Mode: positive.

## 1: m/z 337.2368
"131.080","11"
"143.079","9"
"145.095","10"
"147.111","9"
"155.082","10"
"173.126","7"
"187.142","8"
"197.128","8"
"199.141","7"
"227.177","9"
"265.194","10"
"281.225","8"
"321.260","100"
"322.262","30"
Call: Ion formula probably C20H33O4+. This spectrum alone may not be enough to confirm it. Some main peaks are unassigned, so the spectrum may be mixed. Eluted at 11.0 min. Energy setting: 15.

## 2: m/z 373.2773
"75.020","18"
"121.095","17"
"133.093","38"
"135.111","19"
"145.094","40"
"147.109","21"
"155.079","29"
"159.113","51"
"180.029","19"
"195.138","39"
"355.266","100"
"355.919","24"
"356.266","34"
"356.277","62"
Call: Precursor loses H2O to 355.266. No formula scored well. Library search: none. Eluted at 10.8 min. Energy setting: 15.

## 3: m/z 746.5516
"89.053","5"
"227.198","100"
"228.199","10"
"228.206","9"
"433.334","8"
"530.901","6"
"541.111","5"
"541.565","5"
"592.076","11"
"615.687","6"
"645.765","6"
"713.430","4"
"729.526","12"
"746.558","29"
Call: Precursor loses NH3 to 729.526. Ranked ion formulas (unconfirmed): C37H81NO11P+ (score 0.33, explains 55%). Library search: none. Eluted at 12.3 min. Energy setting: 15.

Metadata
Acquired on: Waters SYNAPT G2-S
